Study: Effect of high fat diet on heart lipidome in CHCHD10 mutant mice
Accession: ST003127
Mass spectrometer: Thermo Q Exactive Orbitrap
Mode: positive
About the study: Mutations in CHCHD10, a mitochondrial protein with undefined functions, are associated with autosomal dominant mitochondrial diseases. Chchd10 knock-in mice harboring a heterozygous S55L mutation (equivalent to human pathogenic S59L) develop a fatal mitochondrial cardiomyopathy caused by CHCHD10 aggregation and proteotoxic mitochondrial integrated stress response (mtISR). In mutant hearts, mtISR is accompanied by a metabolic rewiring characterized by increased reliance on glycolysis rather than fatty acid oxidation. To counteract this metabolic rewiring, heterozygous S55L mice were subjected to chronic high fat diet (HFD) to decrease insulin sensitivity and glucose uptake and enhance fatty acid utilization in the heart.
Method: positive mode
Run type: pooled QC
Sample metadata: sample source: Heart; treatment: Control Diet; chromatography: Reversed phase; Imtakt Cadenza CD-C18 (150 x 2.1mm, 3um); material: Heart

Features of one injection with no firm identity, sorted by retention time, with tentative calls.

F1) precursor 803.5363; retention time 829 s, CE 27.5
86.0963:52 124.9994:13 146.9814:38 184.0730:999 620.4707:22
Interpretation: Ion formula C44H78NNaO8P+; adduct and structure open. Likely class: Glycerophospholipids. The selected precursor is its M+1 isotope peak.

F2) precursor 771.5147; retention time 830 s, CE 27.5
67.0543:334[C5H7+] 69.0700:128[C5H9+] 81.0698:489[C6H9+] 83.0853:60[C6H11+] 93.0697:113[C7H9+] 95.0854:365[C7H11+] 97.0646:31 97.1013:47[C7H13+] 107.0854:57[C8H11+] 109.1012:250[C8H13+] 119.0855:41[C9H11+] 120.9657:63 121.1009:59[C9H13+] 123.1168:195[C9H15+] 133.1008:111[C10H13+] 135.1163:52[C10H15+] 137.1317:49[C10H17+] 147.1169:39 161.1319:47[C12H17+] 163.1472:39 175.1481:39 184.0732:220 245.2243:36 263.2372:178[C18H31O+] 313.2712:31 337.2744:250[C21H37O3+] 594.0754:31 599.5018:999[C39H67O4+ (loss of C3H9O6P)]
Interpretation: Tentative composition C42H76O10P+.

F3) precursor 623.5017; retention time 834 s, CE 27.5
55.0545:101[C4H7+] 57.0702:862[C4H9+] 67.0544:541[C5H7+] 69.0700:170[C5H9+] 71.0855:999[C5H11+] 79.0543:535[C6H7+] 81.0696:640[C6H9+] 83.0855:489[C6H11+] 85.1011:677[C6H13+] 91.0541:708[C7H7+] 93.0698:654[C7H9+] 95.0854:994[C7H11+] 105.0697:369[C8H9+] 107.0853:289[C8H11+] 109.1008:650[C8H13+] 117.0697:354[C9H9+] 119.0855:394[C9H11+] 121.1011:155[C9H13+] 123.1167:125[C9H15+] 129.0698:90[C10H9+] 131.0855:514[C10H11+] 133.1009:139[C10H13+] 145.1010:258[C11H13+] 159.1160:135[C12H15+] 173.1320:102[C13H17+] 239.2358:101[C16H31O+] 313.2738:153[C19H37O3+] 623.5023:671[precursor]
Interpretation: Tentative composition C41H67O4+.

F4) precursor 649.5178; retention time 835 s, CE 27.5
57.0702:207[C4H9+] 67.0543:679[C5H7+] 69.0700:700[C5H9+] 79.0541:682[C6H7+] 81.0697:999[C6H9+] 83.0856:291[C6H11+] 88.0580:162 91.0542:197[C7H7+] 93.0697:633[C7H9+] 95.0855:916[C7H11+] 97.1009:354[C7H13+] 105.0697:342[C8H9+] 107.0852:669[C8H11+] 109.1010:722[C8H13+] 117.0695:293[C9H9+] 119.0854:294[C9H11+] 121.1009:731[C9H13+] 131.0853:353[C10H11+] 133.1009:237[C10H13+] 135.1164:242[C10H15+] 145.1012:186[C11H13+] 285.9225:157 336.7325:175 339.2935:195 469.6784:189 481.2146:326 537.2750:254 649.5222:251[precursor]
Interpretation: Ion C43H69O4+, likely [M+H-H2O]+ of C43H70O5; structure open. Likely class: Glycerolipids.

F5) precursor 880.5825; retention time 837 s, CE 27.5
86.0963:40[C5H12N+] 124.9996:14 184.0731:999
Interpretation: Tentative composition C52H83NO8P+.

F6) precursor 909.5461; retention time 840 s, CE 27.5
64.0192:116 67.0544:292[C5H7+] 69.0698:187[C5H9+] 79.0538:195[C6H7+] 81.0699:175[C6H9+] 91.0540:152[C7H7+] 93.0698:339[C7H9+] 95.0853:796[C7H11+] 97.1013:211[C7H13+] 105.0698:139[C8H9+] 107.0849:266[C8H11+] 109.1007:130[C8H13+] 121.1010:346[C9H13+] 131.0851:188[C10H11+] 135.1167:147[C10H15+] 184.0725:173 339.2889:601[C21H39O3+] 473.1982:276 645.7578:162 645.9302:153 649.5146:999[C36H74O7P+]
Interpretation: A weak lead: PI 40:7, C49H81O13P, [M+H]+. A better scan would help confirm this.

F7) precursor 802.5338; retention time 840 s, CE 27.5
69.0699:11 81.0698:24 86.0963:381[C5H12N+] 93.0696:15 95.0855:55[C7H11+] 107.0853:12 121.1009:20 146.9815:927[C2H5NaO4P+] 164.9914:22 175.1472:16 184.0730:999 185.0759:27 257.1374:11 337.2722:19 463.2159:18 597.4872:161[C39H65O4+] 619.3672:26 619.4688:748 620.4697:25 622.2538:11 634.2104:13 743.4667:89
Interpretation: Tentative composition C44H78NNaO8P+. Likely class: Glycerophospholipids.

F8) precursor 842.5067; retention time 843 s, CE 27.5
86.0963:505[C5H12N+] 101.9626:52 162.9556:913[C2H5KO4P+] 184.0732:999 216.0666:56 262.2528:59[C18H32N+] 393.2156:54[C17H39KO5P+] 540.9019:63 649.4184:57[C32H67KO8P+ (loss of C14H11N)] 727.7966:62 783.4321:84[C43H69KO8P+ (loss of C3H9N)] 836.7885:79
Interpretation: Likely the lipid PC 38:7 (C46H78NO8P, [M+K]+). Another ion of the same compound would help confirm this.

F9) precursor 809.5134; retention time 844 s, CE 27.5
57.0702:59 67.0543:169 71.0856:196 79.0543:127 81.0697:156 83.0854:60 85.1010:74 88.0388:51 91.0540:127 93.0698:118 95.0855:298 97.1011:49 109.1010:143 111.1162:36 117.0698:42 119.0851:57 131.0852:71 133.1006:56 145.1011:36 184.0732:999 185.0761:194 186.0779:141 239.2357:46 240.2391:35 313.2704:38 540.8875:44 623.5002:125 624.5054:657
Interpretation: Likely the lipid PS 38:6 (C44H74NO10P, [M+H]+). The selected precursor is its M+1 isotope peak.

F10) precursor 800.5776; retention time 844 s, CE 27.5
86.0964:42[C5H12N+] 124.9994:10 146.9824:14 184.0730:999 185.0766:35 202.9960:10 617.4481:11
Interpretation: Tentative composition C44H83NO9P+. Likely class: Glycerophospholipids.

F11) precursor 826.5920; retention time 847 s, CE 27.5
71.0730:12 81.0700:12 86.0963:289[C5H12N+] 91.0543:11 93.0697:12 95.0854:15 104.1071:11 121.1015:12 146.9815:525 164.9917:13 184.0730:999 185.0764:16 334.1631:18 335.1658:15 439.2213:15 470.1585:13 471.1603:18 513.2379:18 621.4865:80 643.4674:658[C36H68O7P+ (loss of C10H17NO2)] 644.4689:58 767.4662:67
Interpretation: Likely the lipid PC 38:4;O (C46H84NO9P, [M+H]+). The spectrum may be mixed.

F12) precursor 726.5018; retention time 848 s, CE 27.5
50.9794:28 58.9540:33 69.8897:39 85.1207:49 86.0962:237[C5H12N+] 133.0563:41 146.9815:999[C2H5NaO4P+] 184.0730:217 248.9136:41 262.2516:86[C18H32N+] 353.8877:37 487.5198:38 521.4603:262[C36H59NO+•] 543.4374:516[C33H60NaO4+ (loss of C5H14NO4P)] 573.7299:41 658.9680:39 667.4271:75 726.5048:47[precursor]
Interpretation: Ion C38H74NNaO8P+, likely [M+Na]+ of C38H74NO8P; structure open. Likely class: Glycerophospholipids.

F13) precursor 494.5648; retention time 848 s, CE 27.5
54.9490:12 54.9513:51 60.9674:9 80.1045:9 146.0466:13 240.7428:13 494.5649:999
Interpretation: Reads as inorganic or metal-containing ion.

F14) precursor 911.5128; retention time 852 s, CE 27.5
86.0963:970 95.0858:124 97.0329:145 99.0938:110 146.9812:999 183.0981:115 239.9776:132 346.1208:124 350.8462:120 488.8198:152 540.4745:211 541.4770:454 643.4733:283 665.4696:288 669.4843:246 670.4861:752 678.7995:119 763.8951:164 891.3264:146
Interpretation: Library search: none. Formula: undetermined. Small ions: 95.0858 C7H11+, 86.0963 C5H12N+.

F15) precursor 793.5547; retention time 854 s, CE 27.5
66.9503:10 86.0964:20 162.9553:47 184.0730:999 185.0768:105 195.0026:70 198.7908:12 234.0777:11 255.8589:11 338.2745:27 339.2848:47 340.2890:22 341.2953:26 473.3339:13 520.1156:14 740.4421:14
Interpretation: Tentative composition C45H79NO8P+.

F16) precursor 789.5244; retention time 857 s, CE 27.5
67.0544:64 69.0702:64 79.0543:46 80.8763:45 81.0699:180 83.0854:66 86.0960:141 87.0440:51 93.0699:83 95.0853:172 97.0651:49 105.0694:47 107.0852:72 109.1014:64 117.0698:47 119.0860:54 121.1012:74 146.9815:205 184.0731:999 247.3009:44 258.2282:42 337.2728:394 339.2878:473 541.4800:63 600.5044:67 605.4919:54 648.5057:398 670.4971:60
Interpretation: Tentative composition C45H75NO8P+. The selected precursor is its M+1 isotope peak.

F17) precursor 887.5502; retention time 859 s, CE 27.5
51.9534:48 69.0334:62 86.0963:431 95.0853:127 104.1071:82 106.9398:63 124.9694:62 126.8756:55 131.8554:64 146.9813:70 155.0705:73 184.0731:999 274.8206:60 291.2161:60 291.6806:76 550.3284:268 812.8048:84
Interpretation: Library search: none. Formula: undetermined. Small ions: 155.0705 C8H11O3+, 104.1071 C5H14NO+, 95.0853 C7H11+, 86.0963 C5H12N+, 69.0334 C4H5O+.

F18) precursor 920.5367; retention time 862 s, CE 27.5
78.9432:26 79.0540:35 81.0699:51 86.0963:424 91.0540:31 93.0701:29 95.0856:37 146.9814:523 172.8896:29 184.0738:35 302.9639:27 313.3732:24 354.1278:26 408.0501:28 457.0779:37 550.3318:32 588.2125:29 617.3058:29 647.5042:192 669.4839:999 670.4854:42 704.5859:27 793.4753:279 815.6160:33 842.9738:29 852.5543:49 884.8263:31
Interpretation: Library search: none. Formula: undetermined. Small ions: 86.0963 C5H12N+, 81.0699 C6H9+.

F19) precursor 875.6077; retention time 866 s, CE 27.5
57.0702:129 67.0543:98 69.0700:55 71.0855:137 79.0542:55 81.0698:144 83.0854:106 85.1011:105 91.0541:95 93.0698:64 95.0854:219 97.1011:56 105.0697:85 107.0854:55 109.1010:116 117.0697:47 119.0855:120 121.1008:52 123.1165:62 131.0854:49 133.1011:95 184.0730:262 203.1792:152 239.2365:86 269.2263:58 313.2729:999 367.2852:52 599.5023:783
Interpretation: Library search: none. Formula: undetermined. Small ions: 133.1011 C10H13+, 123.1165 C9H15+, 121.1008 C9H13+, 119.0855 C9H11+, 109.1010 C8H13+, 107.0854 C8H11+, 105.0697 C8H9+, 97.1011 C7H13+, 95.0854 C7H11+, 93.0698 C7H9+, 91.0541 C7H7+, 85.1011 C6H13+, 83.0854 C6H11+, 81.0698 C6H9+, 79.0542 C6H7+, 71.0855 C5H11+, 69.0700 C5H9+, 67.0543 C5H7+, 57.0702 C4H9+.
